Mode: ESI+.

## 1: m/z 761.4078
55.0550, 2 "C4H7+"
57.0344, 1 "C3H5O+"
61.0292, 4 "C2H5O2+"
67.0550, 6 "C5H7+"
69.0343, 3 "C4H5O+"
69.0706, 2 "C5H9+"
73.0291, 3 "C3H5O2+"
79.0549, 4 "C6H7+"
81.0341, 2 "C5H5O+"
81.0705, 7 "C6H9+"
83.0862, 1 "C6H11+"
85.0290, 4 "C4H5O2+"
91.0395, 2 "C3H7O3+"
91.0547, 2 "C7H7+"
93.0703, 6 "C7H9+"
95.0499, 1 "C6H7O+"
95.0861, 2 "C7H11+"
97.0289, 4 "C5H5O2+"
97.1015, 1 "C7H13+"
101.0236, 2 "C4H5O3+"
105.0704, 1 "C8H9+"
107.0857, 3 "C8H11+"
109.1017, 1 "C8H13+"
121.1012, 2 "C9H13+"
127.0390, 1 "C6H7O3+"
149.1325, 3 "C11H17+"
159.1167, 1 "C12H15+"
184.0734, 3 "C9H12O4+•"
243.0840, 4 "C9H16NaO6+"
269.1737, 1
331.1875, 2 "C18H28NaO4+"
453.2093, 12 "C21H34NaO9+"
463.3070, 1 "C27H43O6+"
464.3073, 1
549.2671, 3 "C27H42NaO10+"
761.4068, 100 "C39H62NaO13+ precursor"
Annotation: C39H62NaO13+; most likely C39H62O13 as [M+Na]+. No structure assigned. Collision energy 27.5.

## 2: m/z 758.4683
55.0551, 18 "C4H7+"
57.0344, 10 "C3H5O+"
67.0550, 62 "C5H7+"
69.0707, 26 "C5H9+"
79.0549, 42 "C6H7+"
81.0342, 10 "C5H5O+"
81.0705, 81 "C6H9+"
83.0498, 9 "C5H7O+"
83.0862, 16 "C6H11+"
91.0547, 32 "C7H7+"
93.0704, 58 "C7H9+"
95.0497, 11 "C6H7O+"
95.0860, 24 "C7H11+"
97.0652, 15 "C6H9O+"
105.0703, 20 "C8H9+"
107.0859, 39 "C8H11+"
109.1016, 11 "C8H13+"
117.0702, 13 "C9H9+"
119.0857, 16 "C9H11+"
121.1015, 21 "C9H13+"
131.0856, 16 "C10H11+"
133.1014, 23 "C10H13+"
135.1169, 14 "C10H15+"
145.1013, 8 "C11H13+"
149.1324, 23 "C11H17+"
159.1169, 16 "C12H15+"
195.1379, 11 "C12H19O2+"
253.1435, 8 "C14H21O4+"
269.1747, 72 "C15H25O4+"
275.2008, 18 "C18H27O2+"
349.2372, 16 "C21H33O4+"
449.2914, 21 "C26H41O6+"
463.3053, 100 "C27H43O6+"
464.3088, 8
543.3681, 35
561.3796, 17 "C33H53O7+"
Annotation: Ion formula probably C39H68NO13+. Collision energy 27.5.

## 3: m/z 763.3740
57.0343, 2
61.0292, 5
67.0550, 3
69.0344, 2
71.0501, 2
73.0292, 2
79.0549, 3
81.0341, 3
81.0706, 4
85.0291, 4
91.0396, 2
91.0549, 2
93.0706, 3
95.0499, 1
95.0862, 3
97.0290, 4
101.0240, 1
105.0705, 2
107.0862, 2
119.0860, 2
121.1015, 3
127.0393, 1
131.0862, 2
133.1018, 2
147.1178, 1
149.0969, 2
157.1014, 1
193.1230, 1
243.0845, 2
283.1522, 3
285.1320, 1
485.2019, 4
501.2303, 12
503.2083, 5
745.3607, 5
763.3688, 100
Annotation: Fragments with one fitting formula: 157.1014 C12H13+, 127.0393 C6H7O3+, 121.1015 C9H13+, 119.0860 C9H11+, 105.0705 C8H9+, 97.0290 C5H5O2+. Collision energy 27.5.

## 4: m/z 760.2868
61.0292, 2
69.0343, 5 "C4H5O+"
81.0342, 2
83.0135, 1
85.0290, 17 "C4H5O2+"
91.0546, 5 "C7H7+"
93.0339, 2
97.0290, 5 "C5H5O2+"
109.0287, 2
109.0651, 1
127.0391, 5 "C6H7O3+"
129.0700, 9 "C10H9+"
131.0857, 6 "C10H11+"
133.0645, 3
137.0593, 3
139.0388, 3
145.0495, 8 "C6H9O4+"
147.0804, 13 "C10H11O+"
149.0961, 2
151.0391, 2
153.0549, 4
157.0647, 5 "C11H9O+"
159.0805, 57 "C11H11O+"
161.0597, 28 "C10H9O2+"
163.0603, 3
165.0911, 6 "C10H13O2+"
175.0754, 19 "C11H11O2+"
177.0546, 65 "C10H9O3+"
177.0906, 25 "C11H13O2+"
179.0702, 23 "C10H11O3+"
193.0860, 33 "C11H13O3+"
203.0704, 2
221.0807, 51 "C12H13O4+"
239.0913, 100 "C12H15O5+"
240.0946, 2
257.1018, 66 "C12H17O6+"
Annotation: Ion formula probably C30H50NO21+. Collision energy 27.5.

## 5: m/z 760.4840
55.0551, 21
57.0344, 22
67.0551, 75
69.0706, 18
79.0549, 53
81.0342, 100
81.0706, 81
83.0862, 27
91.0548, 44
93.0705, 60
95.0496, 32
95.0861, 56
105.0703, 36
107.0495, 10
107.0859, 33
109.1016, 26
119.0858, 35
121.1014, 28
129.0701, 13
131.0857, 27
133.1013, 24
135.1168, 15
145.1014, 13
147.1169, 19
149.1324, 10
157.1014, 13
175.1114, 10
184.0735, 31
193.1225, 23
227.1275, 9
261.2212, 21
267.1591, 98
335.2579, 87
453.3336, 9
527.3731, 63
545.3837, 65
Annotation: Fragments with one fitting formula: 157.1014 C12H13+, 149.1324 C11H17+, 147.1169 C11H15+, 145.1014 C11H13+, 135.1168 C10H15+, 133.1013 C10H13+, 131.0857 C10H11+, 129.0701 C10H9+, 121.1014 C9H13+, 119.0858 C9H11+, 109.1016 C8H13+, 107.0859 C8H11+, 107.0495 C7H7O+, 105.0703 C8H9+, 95.0861 C7H11+, 95.0496 C6H7O+, 93.0705 C7H9+, 91.0548 C7H7+. Collision energy 27.5.

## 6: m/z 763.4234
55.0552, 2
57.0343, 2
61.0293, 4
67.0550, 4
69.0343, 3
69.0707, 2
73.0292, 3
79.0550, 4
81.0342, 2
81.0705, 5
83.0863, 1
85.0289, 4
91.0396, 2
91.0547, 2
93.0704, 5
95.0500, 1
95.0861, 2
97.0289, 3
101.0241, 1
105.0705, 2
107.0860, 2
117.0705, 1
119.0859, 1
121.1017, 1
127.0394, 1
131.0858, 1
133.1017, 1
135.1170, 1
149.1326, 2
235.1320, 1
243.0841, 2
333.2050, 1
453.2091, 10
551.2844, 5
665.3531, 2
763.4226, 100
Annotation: Fragments with one fitting formula: 149.1326 C11H17+, 135.1170 C10H15+, 133.1017 C10H13+, 131.0858 C10H11+, 127.0394 C6H7O3+, 121.1017 C9H13+, 119.0859 C9H11+, 117.0705 C9H9+, 107.0860 C8H11+, 97.0289 C5H5O2+, 95.0861 C7H11+, 93.0704 C7H9+, 91.0547 C7H7+, 85.0289 C4H5O2+. Collision energy 27.5.

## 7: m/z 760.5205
55.0551, 18 "C4H7+"
57.0344, 5 "C3H5O+"
57.0708, 4
61.0291, 3
67.0551, 70 "C5H7+"
69.0706, 17 "C5H9+"
71.0499, 19 "C4H7O+"
79.0549, 19 "C6H7+"
81.0706, 100 "C6H9+"
83.0863, 9 "C6H11+"
85.0654, 8 "C5H9O+"
91.0548, 21 "C7H7+"
93.0704, 20 "C7H9+"
95.0861, 31 "C7H11+"
97.0655, 5 "C6H9O+"
97.1019, 5 "C7H13+"
105.0703, 11 "C8H9+"
107.0859, 13 "C8H11+"
109.1015, 14 "C8H13+"
119.0860, 5 "C9H11+"
121.1015, 7 "C9H13+"
123.1171, 14 "C9H15+"
131.0858, 3
133.1013, 16 "C10H13+"
135.1173, 6 "C10H15+"
149.1325, 4 "C11H17+"
151.1119, 6 "C10H15O+"
159.1171, 3
269.1749, 5 "C15H25O4+"
301.2010, 17 "C16H29O5+"
337.2740, 20 "C21H37O3+"
505.3885, 69 "C31H53O5+"
506.3942, 5
531.4042, 13
563.4306, 72 "C34H59O6+"
564.4355, 6
Annotation: C40H74NO12+; most likely C40H70O12 as [M+NH4]+. No structure assigned. Collision energy 27.5.

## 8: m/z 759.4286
57.0344, 2 "C3H5O+"
61.0291, 3 "C2H5O2+"
67.0551, 6 "C5H7+"
69.0343, 2 "C4H5O+"
69.0708, 1 "C5H9+"
73.0293, 3 "C3H5O2+"
79.0548, 6 "C6H7+"
81.0342, 2 "C5H5O+"
81.0706, 5 "C6H9+"
85.0291, 3 "C4H5O2+"
91.0397, 2 "C3H7O3+"
91.0551, 3 "C7H7+"
93.0704, 4 "C7H9+"
95.0495, 1 "C6H7O+"
95.0861, 3 "C7H11+"
97.0291, 4 "C5H5O2+"
101.0242, 1 "C4H5O3+"
105.0704, 3 "C8H9+"
107.0862, 2 "C8H11+"
119.0860, 2 "C9H11+"
121.1014, 2 "C9H13+"
127.0404, 1
133.1020, 1 "C10H13+"
145.1024, 1
147.1168, 2 "C11H15+"
171.1169, 1 "C13H15+"
243.0842, 3 "C9H16NaO6+"
293.2106, 2 "C18H29O3+"
299.0630, 1
301.0905, 1 "C11H18NaO8+"
465.2084, 8 "C22H34NaO9+"
535.2867, 5 "C27H44NaO9+"
537.2329, 1 "C27H37O11+"
545.3908, 1
562.3815, 3
759.4285, 100 "C40H64NaO12+ precursor"
Annotation: C40H64NaO12+; most likely C40H64O12 as [M+Na]+. No structure assigned. Collision energy 27.5.

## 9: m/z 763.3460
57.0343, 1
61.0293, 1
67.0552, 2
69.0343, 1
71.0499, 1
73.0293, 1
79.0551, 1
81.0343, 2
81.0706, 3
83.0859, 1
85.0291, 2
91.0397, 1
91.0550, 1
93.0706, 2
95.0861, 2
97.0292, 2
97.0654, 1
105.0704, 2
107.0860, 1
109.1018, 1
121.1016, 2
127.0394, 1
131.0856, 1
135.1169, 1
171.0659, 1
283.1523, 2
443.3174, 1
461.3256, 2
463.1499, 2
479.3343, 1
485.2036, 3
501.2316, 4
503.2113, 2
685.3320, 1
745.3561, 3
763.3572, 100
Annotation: Fragments with one fitting formula: 135.1169 C10H15+, 131.0856 C10H11+, 127.0394 C6H7O3+, 121.1016 C9H13+, 107.0860 C8H11+, 105.0704 C8H9+, 97.0654 C6H9O+, 95.0861 C7H11+, 83.0859 C6H11+. Collision energy 27.5.

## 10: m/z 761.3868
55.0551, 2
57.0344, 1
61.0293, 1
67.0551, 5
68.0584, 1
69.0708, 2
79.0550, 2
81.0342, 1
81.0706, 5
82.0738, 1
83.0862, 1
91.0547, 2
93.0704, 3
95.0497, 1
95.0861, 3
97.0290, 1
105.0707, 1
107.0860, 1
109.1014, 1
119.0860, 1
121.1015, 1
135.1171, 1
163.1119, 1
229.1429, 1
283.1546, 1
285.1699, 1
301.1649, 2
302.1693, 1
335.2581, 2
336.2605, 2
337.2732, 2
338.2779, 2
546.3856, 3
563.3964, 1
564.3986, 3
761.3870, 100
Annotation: Fragments with one fitting formula: 163.1119 C11H15O+, 135.1171 C10H15+, 121.1015 C9H13+, 119.0860 C9H11+, 109.1014 C8H13+, 107.0860 C8H11+, 97.0290 C5H5O2+, 95.0861 C7H11+, 95.0497 C6H7O+, 93.0704 C7H9+, 91.0547 C7H7+. Collision energy 27.5.

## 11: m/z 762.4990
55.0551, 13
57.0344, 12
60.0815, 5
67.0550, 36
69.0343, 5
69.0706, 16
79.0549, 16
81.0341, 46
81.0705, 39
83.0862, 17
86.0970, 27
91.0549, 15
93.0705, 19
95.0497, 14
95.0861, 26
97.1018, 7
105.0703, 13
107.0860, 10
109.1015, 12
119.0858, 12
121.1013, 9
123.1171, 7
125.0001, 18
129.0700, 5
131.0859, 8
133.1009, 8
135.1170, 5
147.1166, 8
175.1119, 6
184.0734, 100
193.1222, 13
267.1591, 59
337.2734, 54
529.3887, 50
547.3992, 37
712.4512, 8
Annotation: Fragments with one fitting formula: 147.1166 C11H15+, 133.1009 C10H13+, 131.0859 C10H11+, 123.1171 C9H15+, 121.1013 C9H13+, 119.0858 C9H11+, 109.1015 C8H13+, 107.0860 C8H11+, 105.0703 C8H9+, 97.1018 C7H13+, 95.0861 C7H11+, 95.0497 C6H7O+, 93.0705 C7H9+. Collision energy 27.5.

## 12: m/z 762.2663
55.0186, 1
61.0292, 1
69.0344, 2
81.0340, 1
85.0290, 12 "C4H5O2+"
93.0339, 2
97.0290, 3
103.0545, 1
107.0494, 2
109.0286, 1
121.0650, 2
127.0392, 5 "C6H7O3+"
131.0492, 13 "C9H7O+"
135.0439, 1
139.0388, 4 "C7H7O3+"
145.0497, 4
149.0596, 6 "C9H9O2+"
151.0392, 2
155.0338, 3
159.0441, 43 "C10H7O2+"
161.0598, 1
163.0391, 13 "C9H7O3+"
163.0591, 2
167.0708, 2
171.0290, 3
177.0547, 50 "C10H9O3+"
179.0339, 39 "C9H7O4+"
179.0689, 4
181.0495, 13 "C9H9O4+"
195.0653, 9 "C10H11O4+"
197.0445, 9 "C9H9O5+"
205.0499, 3
223.0601, 23 "C11H11O5+"
241.0707, 38 "C11H13O6+"
259.0812, 100 "C11H15O7+"
260.0847, 2
Annotation: Ion formula probably C29H48NO22+. Collision energy 27.5.

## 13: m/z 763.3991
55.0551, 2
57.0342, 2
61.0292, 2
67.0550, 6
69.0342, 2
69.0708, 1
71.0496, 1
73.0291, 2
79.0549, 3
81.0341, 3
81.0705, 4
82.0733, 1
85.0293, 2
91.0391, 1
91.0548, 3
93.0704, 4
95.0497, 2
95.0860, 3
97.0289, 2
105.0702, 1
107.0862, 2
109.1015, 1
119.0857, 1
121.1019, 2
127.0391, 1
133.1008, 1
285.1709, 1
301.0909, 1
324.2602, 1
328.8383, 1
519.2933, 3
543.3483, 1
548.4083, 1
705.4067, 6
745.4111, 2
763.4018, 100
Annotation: Fragments with one fitting formula: 133.1008 C10H13+, 127.0391 C6H7O3+, 119.0857 C9H11+, 109.1015 C8H13+, 105.0702 C8H9+, 97.0289 C5H5O2+, 95.0860 C7H11+, 95.0497 C6H7O+, 93.0704 C7H9+, 91.0548 C7H7+, 91.0391 C3H7O3+, 71.0496 C4H7O+. Collision energy 27.5.

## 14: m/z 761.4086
55.0551, 1 "C4H7+"
57.0343, 1 "C3H5O+"
61.0293, 4 "C2H5O2+"
67.0550, 4 "C5H7+"
69.0343, 3 "C4H5O+"
69.0708, 2 "C5H9+"
71.0500, 1 "C4H7O+"
73.0292, 3 "C3H5O2+"
79.0549, 4 "C6H7+"
81.0341, 2 "C5H5O+"
81.0706, 6 "C6H9+"
83.0499, 1 "C5H7O+"
85.0291, 4 "C4H5O2+"
91.0396, 2 "C3H7O3+"
91.0547, 3 "C7H7+"
93.0704, 4 "C7H9+"
95.0498, 1 "C6H7O+"
95.0861, 2 "C7H11+"
97.0289, 3 "C5H5O2+"
97.0654, 1 "C6H9O+"
99.0448, 1 "C5H7O2+"
101.0240, 1 "C4H5O3+"
105.0703, 2 "C8H9+"
107.0860, 3 "C8H11+"
109.1013, 2 "C8H13+"
121.1015, 1 "C9H13+"
127.0393, 1 "C6H7O3+"
131.0859, 1 "C10H11+"
133.1010, 2 "C10H13+"
149.1323, 2 "C11H17+"
159.1175, 1 "C12H15+"
243.0833, 3 "C9H16NaO6+"
331.1887, 2 "C18H28NaO4+"
453.2091, 9 "C21H34NaO9+"
549.2668, 5 "C27H42NaO10+"
761.4075, 100 "C39H62NaO13+ precursor"
Annotation: C39H62NaO13+; most likely C39H62O13 as [M+Na]+. No structure assigned. Collision energy 27.5.

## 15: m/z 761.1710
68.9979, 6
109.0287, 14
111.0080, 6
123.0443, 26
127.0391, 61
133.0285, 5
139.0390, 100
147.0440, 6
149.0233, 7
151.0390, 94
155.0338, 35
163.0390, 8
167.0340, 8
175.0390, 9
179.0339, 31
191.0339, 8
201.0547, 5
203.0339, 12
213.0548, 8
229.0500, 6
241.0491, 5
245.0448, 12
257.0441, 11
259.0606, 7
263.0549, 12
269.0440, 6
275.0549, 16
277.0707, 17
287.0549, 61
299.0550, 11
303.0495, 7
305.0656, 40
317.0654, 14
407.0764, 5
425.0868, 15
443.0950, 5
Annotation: Fragments with one fitting formula: 155.0338 C7H7O4+, 139.0390 C7H7O3+, 127.0391 C6H7O3+, 123.0443 C7H7O2+, 111.0080 C5H3O3+, 109.0287 C6H5O2+. Collision energy 27.5.

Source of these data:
Organism listed for the study: Ardisia japonica
Instrument: Q Exactive
Project: Reference metabolome of Ardisia japonica, several tissues, redundant spectra removed
